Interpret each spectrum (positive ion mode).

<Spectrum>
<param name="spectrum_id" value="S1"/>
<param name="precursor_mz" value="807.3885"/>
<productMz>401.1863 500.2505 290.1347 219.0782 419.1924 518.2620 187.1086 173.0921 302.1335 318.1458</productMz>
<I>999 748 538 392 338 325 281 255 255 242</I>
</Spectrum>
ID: No annotation. Elutes at 207 s.

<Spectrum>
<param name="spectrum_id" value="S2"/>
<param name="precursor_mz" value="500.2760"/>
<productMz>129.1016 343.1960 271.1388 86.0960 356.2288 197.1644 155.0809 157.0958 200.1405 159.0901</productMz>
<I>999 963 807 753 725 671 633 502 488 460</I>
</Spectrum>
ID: Low-mass fragments fit 86.0960 C5H12N+. Commonly read as 86.0960 (leucine or isoleucine immonium), though other structures fit. Elutes at 208 s.

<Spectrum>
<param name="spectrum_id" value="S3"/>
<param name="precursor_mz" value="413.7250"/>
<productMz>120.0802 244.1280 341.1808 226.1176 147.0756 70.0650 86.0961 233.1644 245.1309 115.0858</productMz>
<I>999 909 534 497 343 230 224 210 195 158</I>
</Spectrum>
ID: Low-mass fragments fit 147.0756 C5H11N2O3+, 120.0802 C8H10N+, 115.0858 C5H11N2O+, 86.0961 C5H12N+, 70.0650 C4H8N+. Commonly read as 120.0802 (phenylalanine immonium), 86.0961 (leucine or isoleucine immonium), 70.0650 (proline immonium), though other structures fit. Elutes at 215 s.

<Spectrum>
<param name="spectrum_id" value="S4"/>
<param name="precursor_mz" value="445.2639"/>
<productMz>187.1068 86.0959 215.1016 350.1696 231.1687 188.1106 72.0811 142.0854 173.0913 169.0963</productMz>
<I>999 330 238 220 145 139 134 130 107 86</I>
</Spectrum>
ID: Likely formula C20H36N4O7 ([M+H]+, ion C20H37N4O7+). A better scan would help confirm this. Elutes at 216 s.
Peaks:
- 72.0811 = C4H10N+
- 86.0959 = C5H12N+
- 142.0854 = C7H12NO2+
- 169.0963 = C8H13N2O2+
- 173.0913 = C7H13N2O3+
- 187.1068 = C8H15N2O3+
- 215.1016 = C9H15N2O4+
- 350.1696 = C17H24N3O5+ (C3H13NO2 lost)
Chance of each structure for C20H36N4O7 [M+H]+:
- CC(C)CC(NC(=O)C(NC(=O)C(N)CC(=O)O)C(C)C)C(=O)NC(C(=O)O)C(C)C (in silico): 0.15
- CCC(C)C(NC(=O)C(NC(=O)C(N)CC(=O)O)C(C)C)C(=O)NC(C(=O)O)C(C)C (in silico): 0.04
- not listed: 0.81

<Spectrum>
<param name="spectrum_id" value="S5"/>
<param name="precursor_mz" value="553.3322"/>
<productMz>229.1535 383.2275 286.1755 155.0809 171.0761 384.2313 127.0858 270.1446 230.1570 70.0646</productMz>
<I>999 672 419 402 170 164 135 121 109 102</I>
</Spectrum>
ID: Low-mass fragments fit 171.0761 C7H11N2O3+, 70.0646 C4H8N+. Elutes at 218 s.

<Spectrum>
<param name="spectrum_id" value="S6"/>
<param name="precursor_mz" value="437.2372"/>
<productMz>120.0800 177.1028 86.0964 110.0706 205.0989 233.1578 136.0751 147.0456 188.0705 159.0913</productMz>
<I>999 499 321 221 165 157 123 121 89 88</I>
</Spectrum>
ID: Low-mass fragments fit 159.0913 C10H11N2+, 120.0800 C8H10N+, 110.0706 C5H8N3+, 86.0964 C5H12N+. Commonly read as 120.0800 (phenylalanine immonium), 110.0706 (histidine immonium), 86.0964 (leucine or isoleucine immonium), though other structures fit. Elutes at 218 s.

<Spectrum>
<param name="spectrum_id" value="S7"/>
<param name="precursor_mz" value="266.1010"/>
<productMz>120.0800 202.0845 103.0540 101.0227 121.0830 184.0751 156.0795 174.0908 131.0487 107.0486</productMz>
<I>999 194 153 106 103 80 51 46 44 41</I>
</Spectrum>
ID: [M+H]+ of C13H15NO5; best candidate, uncertain: N-succinyl-phenylalanine, O=C(O)CCC(=O)NC(Cc1ccccc1)C(=O)O. Class: Carboxylic acids and derivatives. Elutes at 220 s.
Peaks:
- 101.0227 = C4H5O3+
- 103.0540 = C8H7+
- 107.0486 = C7H7O+
- 120.0800 = C8H10N+
- 131.0487 = C9H7O+
- 174.0908 = C11H12NO+ (C2H4O4 lost)
- 184.0751 = C12H10NO+ (CH6O4 lost)
Chance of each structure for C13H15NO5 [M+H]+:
- N-succinyl-phenylalanine, O=C(O)CCC(=O)NC(Cc1ccccc1)C(=O)O: 0.70
- not listed: 0.30

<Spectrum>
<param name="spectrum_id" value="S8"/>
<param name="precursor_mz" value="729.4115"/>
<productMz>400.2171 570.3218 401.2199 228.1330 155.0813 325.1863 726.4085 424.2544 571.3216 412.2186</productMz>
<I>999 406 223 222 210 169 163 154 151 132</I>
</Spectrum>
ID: Low-mass fragments fit 155.0813 C7H11N2O2+. Elutes at 223 s.

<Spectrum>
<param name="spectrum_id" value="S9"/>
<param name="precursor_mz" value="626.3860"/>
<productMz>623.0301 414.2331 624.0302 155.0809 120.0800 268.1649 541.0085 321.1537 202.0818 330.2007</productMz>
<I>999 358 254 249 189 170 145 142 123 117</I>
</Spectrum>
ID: Low-mass fragments fit 120.0800 C8H10N+. Commonly read as 120.0800 (phenylalanine immonium), though other structures fit. Elutes at 225 s.

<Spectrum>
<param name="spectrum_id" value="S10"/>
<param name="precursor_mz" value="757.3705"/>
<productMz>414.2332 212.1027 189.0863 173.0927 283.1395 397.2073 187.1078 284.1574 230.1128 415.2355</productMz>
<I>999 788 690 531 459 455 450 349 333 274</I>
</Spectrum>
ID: Unknown. Elutes at 225 s.

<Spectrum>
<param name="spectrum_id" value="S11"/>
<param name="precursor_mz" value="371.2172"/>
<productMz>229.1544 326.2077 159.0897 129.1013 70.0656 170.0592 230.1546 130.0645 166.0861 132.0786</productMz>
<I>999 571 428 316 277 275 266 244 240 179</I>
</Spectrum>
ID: Low-mass fragments fit 130.0645 C9H8N+, 70.0656 C4H8N+. Commonly read as 130.0645 (indole methylene), 70.0656 (proline immonium), though other structures fit. Elutes at 228 s.

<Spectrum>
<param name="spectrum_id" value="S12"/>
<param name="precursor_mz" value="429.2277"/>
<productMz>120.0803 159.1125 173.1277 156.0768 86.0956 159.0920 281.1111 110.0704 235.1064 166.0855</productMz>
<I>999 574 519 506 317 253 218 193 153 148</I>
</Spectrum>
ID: Low-mass fragments fit 159.1125 C7H15N2O2+, 120.0803 C8H10N+, 110.0704 C5H8N3+, 86.0956 C5H12N+. Commonly read as 120.0803 (phenylalanine immonium), 110.0704 (histidine immonium), 86.0956 (leucine or isoleucine immonium), though other structures fit. Elutes at 228 s.

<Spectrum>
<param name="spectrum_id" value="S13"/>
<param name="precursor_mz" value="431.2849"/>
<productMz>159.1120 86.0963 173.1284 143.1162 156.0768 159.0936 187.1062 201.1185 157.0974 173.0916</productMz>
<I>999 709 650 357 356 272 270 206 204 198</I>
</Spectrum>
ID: Low-mass fragments fit 173.1284 C8H17N2O2+, 173.0916 C7H13N2O3+, 86.0963 C5H12N+. Commonly read as 86.0963 (leucine or isoleucine immonium), though other structures fit. Elutes at 229 s.

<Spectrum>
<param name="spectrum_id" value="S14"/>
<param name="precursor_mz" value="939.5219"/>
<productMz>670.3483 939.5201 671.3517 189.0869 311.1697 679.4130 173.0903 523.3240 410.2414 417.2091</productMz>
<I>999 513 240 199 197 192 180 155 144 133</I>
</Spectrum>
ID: Ion formula probably C52H71N6O10+. This ion alone may not settle the call. Elutes at 231 s.
Peaks:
- 189.0869 = C7H13N2O4+
- 417.2091 = C16H29N6O7+
- 939.5201 = C52H71N6O10+ precursor

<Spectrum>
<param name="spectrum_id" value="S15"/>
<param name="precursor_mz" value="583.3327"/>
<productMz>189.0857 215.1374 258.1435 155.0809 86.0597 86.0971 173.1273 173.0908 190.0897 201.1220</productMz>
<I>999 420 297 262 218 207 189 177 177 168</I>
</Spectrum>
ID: Low-mass fragments fit 86.0971 C5H12N+, 86.0597 C4H8NO+. Commonly read as 86.0971 (leucine or isoleucine immonium), though other structures fit. Elutes at 233 s.

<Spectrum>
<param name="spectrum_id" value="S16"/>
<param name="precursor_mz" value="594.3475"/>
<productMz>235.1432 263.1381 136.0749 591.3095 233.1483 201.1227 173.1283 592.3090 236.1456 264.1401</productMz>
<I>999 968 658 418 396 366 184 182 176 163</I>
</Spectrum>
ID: Likely formula C29H47N5O8 ([M+H]+, ion C29H48N5O8+). Elutes at 235 s.
Peaks:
- 136.0749 = C8H10NO+
- 173.1283 = C8H17N2O2+
- 201.1227 = C9H17N2O3+
- 233.1483 = C10H21N2O4+
- 235.1432 = C13H19N2O2+
- 263.1381 = C14H19N2O3+

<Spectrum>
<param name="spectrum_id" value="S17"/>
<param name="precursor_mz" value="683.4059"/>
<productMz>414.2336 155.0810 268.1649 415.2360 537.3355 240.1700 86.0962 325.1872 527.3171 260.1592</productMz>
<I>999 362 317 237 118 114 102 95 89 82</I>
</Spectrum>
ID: Likely formula C31H54N8O9 ([M+H]+, ion C31H55N8O9+). Elutes at 238 s.
Peaks:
- 86.0962 = C5H12N+
- 155.0810 = C7H11N2O2+
- 240.1700 = C12H22N3O2+
- 260.1592 = C11H22N3O4+
- 268.1649 = C13H22N3O3+
- 414.2336 = C18H32N5O6+
- 527.3171 = C24H43N6O7+
- 537.3355 = C21H45N8O8+

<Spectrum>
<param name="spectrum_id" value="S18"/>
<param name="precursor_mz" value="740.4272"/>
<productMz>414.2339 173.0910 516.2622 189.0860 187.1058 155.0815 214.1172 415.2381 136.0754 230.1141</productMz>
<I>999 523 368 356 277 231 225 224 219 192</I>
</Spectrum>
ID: Low-mass fragments fit 173.0910 C7H13N2O3+, 155.0815 C7H11N2O2+, 136.0754 C8H10NO+. Commonly read as 136.0754 (tyrosine immonium), though other structures fit. Elutes at 238 s.

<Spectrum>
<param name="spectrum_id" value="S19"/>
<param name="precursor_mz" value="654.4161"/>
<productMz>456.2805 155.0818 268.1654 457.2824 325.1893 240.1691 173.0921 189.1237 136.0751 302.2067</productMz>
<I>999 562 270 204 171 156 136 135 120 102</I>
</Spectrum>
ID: Low-mass fragments fit 173.0921 C7H13N2O3+. Elutes at 244 s.

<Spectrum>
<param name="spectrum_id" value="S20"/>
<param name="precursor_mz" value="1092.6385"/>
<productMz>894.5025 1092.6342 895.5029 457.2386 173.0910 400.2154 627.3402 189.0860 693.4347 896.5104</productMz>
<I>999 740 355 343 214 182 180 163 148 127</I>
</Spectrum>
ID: Low-mass fragments fit 173.0910 C7H13N2O3+. Elutes at 245 s.

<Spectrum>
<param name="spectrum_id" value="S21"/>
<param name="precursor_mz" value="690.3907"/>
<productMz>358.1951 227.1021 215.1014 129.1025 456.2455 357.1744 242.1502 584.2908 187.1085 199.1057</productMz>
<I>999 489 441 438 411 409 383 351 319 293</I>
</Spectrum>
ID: Low-mass fragments fit 129.1025 C6H13N2O+. Elutes at 246 s.

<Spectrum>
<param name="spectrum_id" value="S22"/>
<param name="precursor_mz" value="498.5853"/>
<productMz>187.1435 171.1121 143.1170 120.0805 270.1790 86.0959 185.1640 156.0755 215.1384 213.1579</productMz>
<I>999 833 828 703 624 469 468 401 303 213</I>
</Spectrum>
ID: Low-mass fragments fit 120.0805 C8H10N+, 86.0959 C5H12N+. Commonly read as 120.0805 (phenylalanine immonium), 86.0959 (leucine or isoleucine immonium), though other structures fit. Elutes at 246 s.

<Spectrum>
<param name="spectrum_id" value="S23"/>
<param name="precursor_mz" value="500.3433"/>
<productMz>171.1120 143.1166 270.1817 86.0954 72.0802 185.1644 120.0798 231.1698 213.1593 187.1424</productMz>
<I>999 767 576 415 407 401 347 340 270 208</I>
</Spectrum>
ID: Likely formula C24H45N5O6 ([M+H]+, ion C24H46N5O6+). A better scan would help confirm this. Elutes at 247 s.
Peaks:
- 72.0802 = C4H10N+
- 86.0954 = C5H12N+
- 120.0798 = C8H10N+
- 171.1120 = C8H15N2O2+
- 185.1644 = C10H21N2O+
- 213.1593 = C11H21N2O2+
- 231.1698 = C11H23N2O3+
- 270.1817 = C13H24N3O3+

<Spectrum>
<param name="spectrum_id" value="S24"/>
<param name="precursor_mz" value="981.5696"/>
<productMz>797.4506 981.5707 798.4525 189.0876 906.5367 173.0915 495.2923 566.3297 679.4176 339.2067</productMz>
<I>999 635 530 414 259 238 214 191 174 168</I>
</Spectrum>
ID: Precursor loses C2H5NO2 to 906.5367. Low-mass fragments fit 173.0915 C7H13N2O3+. Elutes at 249 s.

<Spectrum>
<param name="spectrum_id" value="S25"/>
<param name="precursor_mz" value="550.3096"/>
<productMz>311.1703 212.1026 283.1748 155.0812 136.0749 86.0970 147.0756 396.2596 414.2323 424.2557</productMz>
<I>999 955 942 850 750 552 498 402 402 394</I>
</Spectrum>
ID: Low-mass fragments fit 155.0812 C7H11N2O2+, 147.0756 C5H11N2O3+, 86.0970 C5H12N+. Commonly read as 86.0970 (leucine or isoleucine immonium), though other structures fit. Elutes at 251 s.

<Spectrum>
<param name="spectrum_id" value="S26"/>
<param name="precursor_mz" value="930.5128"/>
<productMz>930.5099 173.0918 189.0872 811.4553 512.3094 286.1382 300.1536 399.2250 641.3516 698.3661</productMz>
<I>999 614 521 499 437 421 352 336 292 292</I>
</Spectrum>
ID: Low-mass fragments fit 173.0918 C7H13N2O3+. Elutes at 254 s.

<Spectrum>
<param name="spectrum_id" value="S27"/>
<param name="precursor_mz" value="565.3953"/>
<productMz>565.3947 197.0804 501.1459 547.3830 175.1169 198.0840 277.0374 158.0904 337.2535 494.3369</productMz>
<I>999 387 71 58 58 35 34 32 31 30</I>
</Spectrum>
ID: Precursor loses H2O to 547.3830. Elutes at 260 s.

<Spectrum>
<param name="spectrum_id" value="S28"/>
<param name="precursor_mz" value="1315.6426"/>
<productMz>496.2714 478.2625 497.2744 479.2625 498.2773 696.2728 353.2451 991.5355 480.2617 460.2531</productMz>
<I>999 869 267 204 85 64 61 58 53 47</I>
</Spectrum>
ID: Likely formula C32H51NO11S ([2M+H]+, ion C64H103N2O22S2+). This ion alone may not settle the call. Elutes at 279 s.
Peaks:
- 353.2451 = C16H37N2O4S+

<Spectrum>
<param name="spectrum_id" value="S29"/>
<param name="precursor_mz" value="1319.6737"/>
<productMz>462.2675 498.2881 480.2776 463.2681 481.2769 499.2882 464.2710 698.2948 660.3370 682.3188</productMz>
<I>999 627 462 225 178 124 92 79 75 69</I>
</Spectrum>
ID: Likely formula C32H53NO11S ([2M+H]+, ion C64H107N2O22S2+). Class: Steroids and steroid derivatives. This ion alone may not settle the call. Elutes at 295 s.

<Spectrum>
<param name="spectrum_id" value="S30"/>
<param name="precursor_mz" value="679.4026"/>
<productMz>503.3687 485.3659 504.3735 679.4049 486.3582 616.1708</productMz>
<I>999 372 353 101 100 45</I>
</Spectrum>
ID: Likely formula C35H60O11 ([M+Na]+, ion C35H60NaO11+). Elutes at 371 s.
Peaks:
- 503.3687 = C29H52NaO5+
- 679.4049 = C35H60NaO11+ precursor

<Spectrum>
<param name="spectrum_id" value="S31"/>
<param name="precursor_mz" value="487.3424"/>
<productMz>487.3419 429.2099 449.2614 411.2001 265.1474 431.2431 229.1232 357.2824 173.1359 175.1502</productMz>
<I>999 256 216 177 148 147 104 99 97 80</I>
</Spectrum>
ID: Ion formula probably C30H47O5+. Elutes at 372 s.

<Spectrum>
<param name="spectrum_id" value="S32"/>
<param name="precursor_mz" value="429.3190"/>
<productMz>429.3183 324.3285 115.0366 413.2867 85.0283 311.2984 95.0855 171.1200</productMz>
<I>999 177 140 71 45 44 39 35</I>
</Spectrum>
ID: Ion formula probably C22H46NaO6+. A better scan would help confirm this. Elutes at 440 s.
Peaks:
- 85.0283 = C4H5O2+
- 95.0855 = C7H11+
- 115.0366 = C3H8NaO3+
- 413.2867 = C21H42NaO6+ (CH4 lost)
- 429.3183 = C22H46NaO6+ precursor

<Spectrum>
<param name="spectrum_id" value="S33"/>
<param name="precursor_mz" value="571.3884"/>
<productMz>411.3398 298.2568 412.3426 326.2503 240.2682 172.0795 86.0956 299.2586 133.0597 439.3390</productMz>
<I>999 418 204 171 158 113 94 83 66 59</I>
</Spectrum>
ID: Ion formula probably C29H55N4O5S+. Elutes at 496 s.
Peaks:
- 86.0956 = C5H12N+
- 133.0597 = C4H9N2O3+
- 172.0795 = C8H14NOS+
- 240.2682 = C16H34N+
- 298.2568 = C18H36NS+
- 326.2503 = C19H36NOS+
- 411.3398 = C24H47N2OS+

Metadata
Sample origin: Acinonyx jubatus
MS platform: maXis
Study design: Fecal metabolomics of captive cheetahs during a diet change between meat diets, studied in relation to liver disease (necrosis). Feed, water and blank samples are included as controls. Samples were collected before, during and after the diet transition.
Method: C18 positive ESI maXis
Material: feces
Treatment: diet change to new meat diet
Health: healthy
Time: Pre-transition
Dataset: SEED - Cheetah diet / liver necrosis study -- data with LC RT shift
